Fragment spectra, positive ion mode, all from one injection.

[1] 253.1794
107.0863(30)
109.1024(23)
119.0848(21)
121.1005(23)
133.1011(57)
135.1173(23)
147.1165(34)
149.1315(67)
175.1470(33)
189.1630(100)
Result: Losses from the precursor: CH2O2 + H2O to 189.1630. Peaks explained: 189.1630 C14H21+, 175.1470 C13H19+, 149.1315 C11H17+, 147.1165 C11H15+, 133.1011 C10H13+, 107.0863 C8H11+. Likely formula C15H24O3 ([M+H]+, ion C15H25O3+). RT 4.8 min.

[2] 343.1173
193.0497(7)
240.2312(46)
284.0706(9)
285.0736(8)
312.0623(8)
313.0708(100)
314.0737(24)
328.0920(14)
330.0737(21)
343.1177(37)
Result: Composition C19H19O6+; not identified further. A better scan would help confirm this. RT 4.7 min.

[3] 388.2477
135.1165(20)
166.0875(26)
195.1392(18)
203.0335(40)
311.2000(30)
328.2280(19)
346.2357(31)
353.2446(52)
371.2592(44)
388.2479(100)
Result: Peaks explained: 311.2000 C21H27O2+, 203.0335 C11H7O4+, 135.1165 C10H15+. Best ion formula, uncertain: C23H34NO4+. RT 4.7 min.

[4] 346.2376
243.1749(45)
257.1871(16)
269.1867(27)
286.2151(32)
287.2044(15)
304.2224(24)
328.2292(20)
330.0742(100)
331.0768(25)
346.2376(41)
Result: Composition C21H32NO3+; not identified further. Much of the strong signal is not assigned to this ion. RT 4.7 min.

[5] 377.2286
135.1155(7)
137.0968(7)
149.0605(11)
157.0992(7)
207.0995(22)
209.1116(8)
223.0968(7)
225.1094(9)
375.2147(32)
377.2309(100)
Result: Best ion formula, uncertain: C20H34NaO5+. A better scan would help confirm this. RT 4.7 min.

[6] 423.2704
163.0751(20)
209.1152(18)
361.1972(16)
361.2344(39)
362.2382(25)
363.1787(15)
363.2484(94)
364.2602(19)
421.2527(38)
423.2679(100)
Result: Losses from the precursor: C2H4O2 to 363.2484. No confident formula. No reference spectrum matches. RT 4.7 min.

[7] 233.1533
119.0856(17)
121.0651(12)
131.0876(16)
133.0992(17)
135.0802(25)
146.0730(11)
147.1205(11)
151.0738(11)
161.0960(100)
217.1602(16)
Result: Peaks explained: 161.0960 C11H13O+, 135.0802 C9H11O+, 121.0651 C8H9O+, 119.0856 C9H11+. Likely formula C15H20O2 ([M+H]+, ion C15H21O2+). RT 4.8 min.

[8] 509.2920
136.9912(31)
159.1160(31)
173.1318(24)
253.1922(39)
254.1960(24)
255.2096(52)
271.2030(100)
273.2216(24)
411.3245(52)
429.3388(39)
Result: Fragments with one fitting formula: 173.1318 C13H17+. No confident formula. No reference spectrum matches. RT 4.9 min.

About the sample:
Source given for the study: Chordata
MS platform: maXis
Animal group: amphibian
Material: feces (bile acid extract)
Method: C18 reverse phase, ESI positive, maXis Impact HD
Health: no disease reported
Extract: methanol (100%)
Dataset: TEST Bile Acids
Tags: Bile Acids
